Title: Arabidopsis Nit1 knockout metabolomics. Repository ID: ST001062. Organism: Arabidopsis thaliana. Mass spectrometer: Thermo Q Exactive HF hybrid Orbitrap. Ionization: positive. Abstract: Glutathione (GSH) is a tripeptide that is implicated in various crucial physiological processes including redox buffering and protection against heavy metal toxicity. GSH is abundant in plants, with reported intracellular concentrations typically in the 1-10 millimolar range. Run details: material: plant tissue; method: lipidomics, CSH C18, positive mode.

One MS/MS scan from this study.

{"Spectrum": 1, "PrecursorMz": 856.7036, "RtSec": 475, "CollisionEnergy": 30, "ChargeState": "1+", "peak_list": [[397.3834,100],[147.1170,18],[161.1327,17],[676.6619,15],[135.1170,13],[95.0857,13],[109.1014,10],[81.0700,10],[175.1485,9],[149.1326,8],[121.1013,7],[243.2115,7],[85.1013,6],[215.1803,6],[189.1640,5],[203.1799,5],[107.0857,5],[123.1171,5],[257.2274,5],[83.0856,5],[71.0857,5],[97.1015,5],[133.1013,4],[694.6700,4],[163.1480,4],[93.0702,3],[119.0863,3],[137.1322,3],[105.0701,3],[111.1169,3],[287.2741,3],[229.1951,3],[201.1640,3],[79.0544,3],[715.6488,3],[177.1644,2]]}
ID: Ion C53H94NO7+, likely [M+NH4]+ of C53H90O7; structure open. Likely class: Steroids and steroid derivatives. Confidence 0.93.
Ranked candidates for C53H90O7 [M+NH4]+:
- CCC=CCC=CCC=CCCCCCCCC(=O)OCC1OC(OC2CCC3(C)C(CCC4C3CCC3(C)C(C(C)CCC(CC)C(C)C)CCC43)C2)C(O)C(O)C1O (in silico) 0.11
- CCCCCCC=CCC=CCCCCCCCC(=O)OCC1OC(OC2CCC3(C)C(=CCC4C3CCC3(C)C(C(C)CCC(C)C(C)C)CCC43)C2)C(O)C(O)C1O 0.04
- CCCCCC=CCC=CCCCCCCCC(=O)OC1C(O)C(CO)OC(OC2CCC3(C)C(=CCC4C3CCC3(C)C(C(C)CCC(CC)C(C)C)CCC43)C2)C1O 0.04
- other 0.81
Peak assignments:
- 694.6700 C44H88NO4+
- 676.6619 C44H86NO3+
- 397.3834 C29H49+
- 257.2274 C19H29+
- 243.2115 C18H27+
- 215.1803 C16H23+
- 203.1799 C15H23+
- 189.1640 C14H21+
- 175.1485 C13H19+
- 161.1327 C12H17+
- 149.1326 C11H17+
- 147.1170 C11H15+
- 133.1013 C10H13+
- 123.1171 C9H15+
- 109.1014 C8H13+
- 107.0857 C8H11+
- 97.1015 C7H13+
- 95.0857 C7H11+
- 85.1013 C6H13+
- 83.0856 C6H11+
- 81.0700 C6H9+
- 71.0857 C5H11+
